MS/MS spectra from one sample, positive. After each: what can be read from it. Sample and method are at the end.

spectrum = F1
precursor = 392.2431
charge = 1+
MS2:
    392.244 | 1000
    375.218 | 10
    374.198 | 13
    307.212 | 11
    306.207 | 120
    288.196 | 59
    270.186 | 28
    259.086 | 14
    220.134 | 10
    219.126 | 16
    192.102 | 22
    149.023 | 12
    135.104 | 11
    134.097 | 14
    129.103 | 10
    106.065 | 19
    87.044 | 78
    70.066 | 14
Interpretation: Ion formula probably C22H34NO5+. Retention time: 215 s.
Peak assignments: m/z 392.244 C22H34NO5+ precursor; m/z 306.207 C18H28NO3+; m/z 288.196 C18H26NO2+; m/z 270.186 C18H24NO+; m/z 220.134 C13H18NO2+; m/z 219.126 C13H17NO2+•; m/z 192.102 C11H14NO2+; m/z 149.023 C8H5O3+; m/z 134.097 C9H12N+; m/z 106.065 C7H8N+; m/z 87.044 C4H7O2+; m/z 70.066 C4H8N+

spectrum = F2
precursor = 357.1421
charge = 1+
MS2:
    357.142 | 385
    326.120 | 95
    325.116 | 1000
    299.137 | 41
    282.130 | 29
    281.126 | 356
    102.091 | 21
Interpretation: Likely formula C17H22N2O5 ([M+Na]+, ion C17H22N2NaO5+). Retention time: 215 s.
Peak assignments: m/z 357.142 C17H22N2NaO5+ precursor; m/z 325.116 C16H18N2NaO4+; m/z 299.137 C15H20N2NaO3+; m/z 281.126 C15H18N2NaO2+

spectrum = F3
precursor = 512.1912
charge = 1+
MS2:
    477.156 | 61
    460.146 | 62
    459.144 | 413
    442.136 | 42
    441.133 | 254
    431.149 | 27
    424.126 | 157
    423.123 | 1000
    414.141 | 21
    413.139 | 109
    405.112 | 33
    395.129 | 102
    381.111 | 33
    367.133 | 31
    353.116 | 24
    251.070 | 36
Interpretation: Tentative formulas, best first: C27H30NO9+ (score 0.77, explains 68%). If C27H30NO9+: assigned ions: 459.144 C27H23O7+, 441.133 C27H21O6+, 423.123 C27H19O5+, 413.139 C26H21O5+, 395.129 C26H19O4+. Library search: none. Retention time: 216 s.

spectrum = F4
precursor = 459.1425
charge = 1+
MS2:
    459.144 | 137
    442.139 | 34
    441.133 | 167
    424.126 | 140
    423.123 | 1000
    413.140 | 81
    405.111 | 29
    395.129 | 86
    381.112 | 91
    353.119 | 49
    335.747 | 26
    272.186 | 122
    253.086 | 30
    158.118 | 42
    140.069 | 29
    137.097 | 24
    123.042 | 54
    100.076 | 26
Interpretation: Ion formula probably C27H23O7+. This ion alone may not settle the call. Retention time: 216 s.
Peak assignments: m/z 459.144 C27H23O7+ precursor; m/z 441.133 C27H21O6+; m/z 423.123 C27H19O5+; m/z 413.140 C26H21O5+; m/z 395.129 C26H19O4+; m/z 381.112 C25H17O4+

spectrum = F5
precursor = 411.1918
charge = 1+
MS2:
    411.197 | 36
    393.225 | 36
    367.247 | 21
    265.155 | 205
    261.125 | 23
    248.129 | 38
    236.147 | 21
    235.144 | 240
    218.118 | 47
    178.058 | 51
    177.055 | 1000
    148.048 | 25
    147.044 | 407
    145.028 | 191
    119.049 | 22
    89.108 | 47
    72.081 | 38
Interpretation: Likely COc1cc(C=CC(=O)NCCCCNC(=O)C=Cc2ccc(O)cc2)ccc1O (C23H26N2O5, [M+H]+). Likely class: Cinnamic acids and derivatives. Retention time: 217 s.
Candidates for C23H26N2O5 [M+H]+, with the chance of each: COc1cc(C=CC(=O)NCCCCNC(=O)C=Cc2ccc(O)cc2)ccc1O, p=71%; Coumaroyl feruloylputrescine, COc1cc(C=CC(=O)N(CCCCN)C(=O)C=Cc2ccc(O)cc2)ccc1O, p=4%; not listed, p=25%
Peak assignments: m/z 265.155 C14H21N2O3+; m/z 235.144 C13H19N2O2+ from *NCCCCNC(=O)C=Cc1ccc(O)cc1; m/z 218.118 C13H16NO2+ from *CCCCNC(=O)C=Cc1ccc(O)cc1; m/z 177.055 C10H9O3+ feruloyl acylium; m/z 147.044 C9H7O2+ coumaroyl acylium; m/z 145.028 C9H5O2+; m/z 89.108 C4H13N2+

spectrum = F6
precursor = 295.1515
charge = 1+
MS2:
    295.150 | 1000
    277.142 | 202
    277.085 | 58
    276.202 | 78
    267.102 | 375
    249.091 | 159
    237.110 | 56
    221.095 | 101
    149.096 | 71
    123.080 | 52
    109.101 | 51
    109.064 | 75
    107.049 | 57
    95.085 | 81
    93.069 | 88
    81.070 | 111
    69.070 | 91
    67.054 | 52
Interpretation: Ion formula probably C14H24NaO5+. Retention time: 217 s.
Peak assignments: m/z 295.150 C14H24NaO5+ precursor; m/z 277.142 C14H22NaO4+; m/z 237.110 C11H18NaO4+; m/z 149.096 C10H13O+; m/z 123.080 C8H11O+; m/z 109.101 C8H13+; m/z 109.064 C7H9O+; m/z 107.049 C7H7O+; m/z 95.085 C7H11+; m/z 93.069 C7H9+; m/z 81.070 C6H9+; m/z 69.070 C5H9+; m/z 67.054 C5H7+

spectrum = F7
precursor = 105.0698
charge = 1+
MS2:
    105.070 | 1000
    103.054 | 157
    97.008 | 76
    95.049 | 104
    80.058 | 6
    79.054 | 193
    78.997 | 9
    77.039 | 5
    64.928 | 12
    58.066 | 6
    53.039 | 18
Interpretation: Ion formula C8H9+; adduct and structure open. Retention time: 218 s.

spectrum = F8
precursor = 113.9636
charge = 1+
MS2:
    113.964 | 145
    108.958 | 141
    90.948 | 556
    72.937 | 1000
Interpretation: Reads as iron adduct ion (FeC2H4NO+). Retention time: 219 s.

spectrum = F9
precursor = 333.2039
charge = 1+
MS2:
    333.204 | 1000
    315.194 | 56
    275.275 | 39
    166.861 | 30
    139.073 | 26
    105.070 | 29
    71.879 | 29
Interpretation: Ion formula probably C18H30NaO4+. Retention time: 219 s.
Peak assignments: m/z 333.204 C18H30NaO4+ precursor; m/z 315.194 C18H28NaO3+; m/z 139.073 C6H12NaO2+; m/z 105.070 C8H9+

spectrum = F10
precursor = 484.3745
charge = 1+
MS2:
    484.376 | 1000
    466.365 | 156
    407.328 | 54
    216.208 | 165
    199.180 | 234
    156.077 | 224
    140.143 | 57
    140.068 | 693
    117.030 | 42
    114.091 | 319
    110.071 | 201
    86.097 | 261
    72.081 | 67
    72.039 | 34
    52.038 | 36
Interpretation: Ion formula probably C26H50N3O5+. Retention time: 220 s.
Peak assignments: m/z 484.376 C26H50N3O5+ precursor; m/z 466.365 C26H48N3O4+; m/z 216.208 C11H26N3O+; m/z 199.180 C11H23N2O+; m/z 156.077 C6H10N3O2+; m/z 140.143 C9H18N+; m/z 117.030 C3H5N2O3+; m/z 114.091 C6H12NO+; m/z 110.071 C5H8N3+; m/z 86.097 C5H12N+; m/z 72.081 C4H10N+

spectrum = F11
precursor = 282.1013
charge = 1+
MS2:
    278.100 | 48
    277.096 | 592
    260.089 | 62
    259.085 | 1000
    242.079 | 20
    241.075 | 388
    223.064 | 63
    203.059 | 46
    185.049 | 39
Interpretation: Likely metal adduct ion. Retention time: 222 s.

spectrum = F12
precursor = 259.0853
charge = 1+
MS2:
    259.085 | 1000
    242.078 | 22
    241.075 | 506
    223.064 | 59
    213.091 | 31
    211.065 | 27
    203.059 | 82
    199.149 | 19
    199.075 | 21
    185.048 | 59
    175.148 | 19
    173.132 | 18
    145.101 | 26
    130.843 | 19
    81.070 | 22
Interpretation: Likely metal adduct ion. Retention time: 222 s.

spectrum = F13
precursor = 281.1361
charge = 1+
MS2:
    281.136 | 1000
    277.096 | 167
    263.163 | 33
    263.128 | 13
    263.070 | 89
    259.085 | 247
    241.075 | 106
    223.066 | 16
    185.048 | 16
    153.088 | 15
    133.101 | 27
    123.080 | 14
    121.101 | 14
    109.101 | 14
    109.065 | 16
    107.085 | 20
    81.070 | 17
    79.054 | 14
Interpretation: Ion formula probably C13H22NaO5+. The call may need more than this one scan. Retention time: 223 s.

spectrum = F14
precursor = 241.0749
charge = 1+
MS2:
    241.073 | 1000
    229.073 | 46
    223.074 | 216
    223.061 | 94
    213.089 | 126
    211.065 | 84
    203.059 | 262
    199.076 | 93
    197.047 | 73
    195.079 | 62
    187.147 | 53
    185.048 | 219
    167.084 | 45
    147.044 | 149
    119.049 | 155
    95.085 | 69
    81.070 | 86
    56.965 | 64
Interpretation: Reads as calcium adduct ion (CaC7H20NO3Cl+). Retention time: 223 s.

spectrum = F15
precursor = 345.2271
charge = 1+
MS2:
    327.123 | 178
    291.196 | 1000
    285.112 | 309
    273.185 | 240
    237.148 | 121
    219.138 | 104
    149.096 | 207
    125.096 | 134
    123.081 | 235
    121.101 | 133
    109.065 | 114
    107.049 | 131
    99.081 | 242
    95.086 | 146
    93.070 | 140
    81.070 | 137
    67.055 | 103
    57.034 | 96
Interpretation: Likely formula C18H32O6 ([M+H]+, ion C18H33O6+). Retention time: 223 s.
Candidates for C18H32O6 [M+H]+, with the chance of each: delta14-9-PhytoF, CCC(O)C=CC(O)C1CC(O)C(CCCCCCCC(=O)O)O1, p=7%; FA 18:2+4O, CCC(O)C1CC(O)C(C=CC(O)CCCCCCCC(=O)O)O1, p=5%; delta14-10-PhytoF, CCC(O)C=CC1OC(C(O)CCCCCCCC(=O)O)CC1O, p=4%; not listed, p=84%
Peak assignments: m/z 291.196 C18H27O3+; m/z 273.185 C18H25O2+; m/z 149.096 C10H13O+; m/z 125.096 C8H13O+; m/z 123.081 C8H11O+; m/z 121.101 C9H13+; m/z 109.065 C7H9O+; m/z 107.049 C7H7O+; m/z 99.081 C6H11O+; m/z 95.086 C7H11+; m/z 93.070 C7H9+; m/z 81.070 C6H9+; m/z 67.055 C5H7+; m/z 57.034 C3H5O+

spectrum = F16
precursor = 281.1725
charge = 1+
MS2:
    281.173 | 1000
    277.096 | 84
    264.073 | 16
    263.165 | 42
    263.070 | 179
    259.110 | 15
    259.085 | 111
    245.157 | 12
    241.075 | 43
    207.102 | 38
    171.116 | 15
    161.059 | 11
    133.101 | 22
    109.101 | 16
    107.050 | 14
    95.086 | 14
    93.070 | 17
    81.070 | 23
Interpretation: Ion formula probably C14H26NaO4+. The call may need more than this one scan. Retention time: 223 s.

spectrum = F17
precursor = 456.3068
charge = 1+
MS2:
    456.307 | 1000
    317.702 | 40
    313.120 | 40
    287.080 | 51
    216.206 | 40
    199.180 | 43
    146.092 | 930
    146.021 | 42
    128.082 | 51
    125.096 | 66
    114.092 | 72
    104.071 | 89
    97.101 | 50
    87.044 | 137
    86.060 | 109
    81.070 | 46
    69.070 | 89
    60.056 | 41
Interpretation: Fragments with one fitting formula: 146.092 C5H12N3O2+, 125.096 C8H13O+, 114.092 C6H12NO+, 104.071 C4H10NO2+, 97.101 C7H13+, 87.044 C4H7O2+, 86.060 C4H8NO+, 69.070 C5H9+. Tentative formulas, best first: C23H42N3O6+ (score 0.48, explains 74%). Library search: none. Retention time: 224 s.

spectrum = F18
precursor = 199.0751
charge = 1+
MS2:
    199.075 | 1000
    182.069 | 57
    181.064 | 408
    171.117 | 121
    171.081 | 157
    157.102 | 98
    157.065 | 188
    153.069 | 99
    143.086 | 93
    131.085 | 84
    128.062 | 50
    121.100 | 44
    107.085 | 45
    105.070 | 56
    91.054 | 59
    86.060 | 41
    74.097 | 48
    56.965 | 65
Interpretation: Likely formula C13H10O2 ([M+H]+, ion C13H11O2+). Retention time: 224 s.
Peak assignments: m/z 199.075 C13H11O2+ precursor; m/z 181.064 C13H9O+; m/z 171.081 C12H11O+; m/z 157.065 C11H9O+; m/z 153.069 C12H9+; m/z 143.086 C11H11+; m/z 128.062 C10H8+•; m/z 91.054 C7H7+

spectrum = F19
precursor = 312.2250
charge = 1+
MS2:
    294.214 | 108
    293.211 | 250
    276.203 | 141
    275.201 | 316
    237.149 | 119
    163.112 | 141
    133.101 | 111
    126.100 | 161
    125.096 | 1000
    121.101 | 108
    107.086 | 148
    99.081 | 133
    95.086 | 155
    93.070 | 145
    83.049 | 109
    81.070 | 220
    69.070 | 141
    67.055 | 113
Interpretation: Fragments with one fitting formula: 107.086 C8H11+, 99.081 C6H11O+, 95.086 C7H11+, 93.070 C7H9+, 83.049 C5H7O+, 81.070 C6H9+, 69.070 C5H9+, 67.055 C5H7+. No confident formula. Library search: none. Retention time: 225 s.

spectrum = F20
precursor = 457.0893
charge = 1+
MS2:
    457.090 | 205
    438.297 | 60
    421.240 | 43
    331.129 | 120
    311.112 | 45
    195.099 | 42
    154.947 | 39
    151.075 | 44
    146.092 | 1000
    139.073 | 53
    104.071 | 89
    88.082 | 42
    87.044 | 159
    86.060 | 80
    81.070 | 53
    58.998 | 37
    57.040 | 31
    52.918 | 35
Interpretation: Ion formula C24H18NaO8+; adduct and structure open. This ion alone may not settle the call. Retention time: 226 s.

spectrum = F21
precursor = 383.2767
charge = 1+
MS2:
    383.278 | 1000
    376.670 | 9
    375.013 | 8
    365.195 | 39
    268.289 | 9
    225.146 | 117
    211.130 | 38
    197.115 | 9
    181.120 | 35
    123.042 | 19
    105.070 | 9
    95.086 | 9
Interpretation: Ion formula probably C20H40NaO5+. A better scan would help confirm this. Retention time: 227 s.
Peak assignments: m/z 383.278 C20H40NaO5+ precursor; m/z 225.146 C11H22NaO3+; m/z 211.130 C10H20NaO3+; m/z 197.115 C9H18NaO3+; m/z 181.120 C9H18NaO2+; m/z 123.042 C5H8NaO2+; m/z 105.070 C8H9+; m/z 95.086 C7H11+

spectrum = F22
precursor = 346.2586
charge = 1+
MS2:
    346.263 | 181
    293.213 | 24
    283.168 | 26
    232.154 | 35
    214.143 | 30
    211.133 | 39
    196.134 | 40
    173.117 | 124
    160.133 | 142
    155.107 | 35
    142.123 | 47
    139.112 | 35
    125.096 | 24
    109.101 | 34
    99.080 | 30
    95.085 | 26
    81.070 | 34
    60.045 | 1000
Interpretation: Ion formula probably C18H36NO5+. A better scan would help confirm this. Retention time: 227 s.
Peak assignments: m/z 346.263 C18H36NO5+ precursor; m/z 173.117 C9H17O3+; m/z 160.133 C8H18NO2+; m/z 142.123 C8H16NO+; m/z 60.045 C2H6NO+

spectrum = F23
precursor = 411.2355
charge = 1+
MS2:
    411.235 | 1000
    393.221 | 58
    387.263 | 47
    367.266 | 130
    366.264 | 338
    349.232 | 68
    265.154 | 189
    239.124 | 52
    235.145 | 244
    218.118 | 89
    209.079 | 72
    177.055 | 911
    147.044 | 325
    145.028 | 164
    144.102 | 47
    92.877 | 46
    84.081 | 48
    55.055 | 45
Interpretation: Fragments with one fitting formula: 144.102 C7H14NO2+, 84.081 C5H10N+. No confident formula. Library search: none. Retention time: 228 s.

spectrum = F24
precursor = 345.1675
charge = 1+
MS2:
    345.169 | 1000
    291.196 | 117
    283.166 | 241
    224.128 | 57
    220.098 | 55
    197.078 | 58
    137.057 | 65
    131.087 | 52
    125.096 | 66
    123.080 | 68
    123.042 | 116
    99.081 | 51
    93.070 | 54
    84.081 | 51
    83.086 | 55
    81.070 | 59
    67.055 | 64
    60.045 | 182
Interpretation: Fragments with one fitting formula: 125.096 C8H13O+, 123.080 C8H11O+, 99.081 C6H11O+, 93.070 C7H9+, 84.081 C5H10N+, 83.086 C6H11+, 81.070 C6H9+, 60.045 C2H6NO+. No confident formula. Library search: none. Retention time: 229 s.

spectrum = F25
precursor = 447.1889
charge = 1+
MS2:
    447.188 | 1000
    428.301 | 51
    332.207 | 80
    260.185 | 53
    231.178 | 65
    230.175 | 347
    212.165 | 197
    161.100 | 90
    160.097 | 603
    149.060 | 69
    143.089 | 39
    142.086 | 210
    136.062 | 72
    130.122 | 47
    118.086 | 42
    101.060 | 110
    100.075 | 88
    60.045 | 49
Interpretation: Ion formula probably C24H28N2NaO5+. A better scan would help confirm this. Retention time: 229 s.
Peak assignments: m/z 447.188 C24H28N2NaO5+ precursor; m/z 212.165 C12H22NO2+; m/z 160.097 C7H14NO3+; m/z 149.060 C9H9O2+; m/z 142.086 C7H12NO2+; m/z 130.122 C7H16NO+; m/z 118.086 C5H12NO2+; m/z 101.060 C5H9O2+; m/z 100.075 C5H10NO+; m/z 60.045 C2H6NO+

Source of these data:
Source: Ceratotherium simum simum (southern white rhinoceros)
Acquired on: Q Exactive
Sample metadata: sex: female; method: C18 reverse phase, positive ESI, Q Exactive; material: feces; health: healthy; setting: zoo; extract: methanol-water (1:1); latitude and longitude as deposited: 32.88 N, 117.23 W
Data set: SD Zoo - Rhino fecal samples 2019
Tags: Rhino, fecal
MassIVE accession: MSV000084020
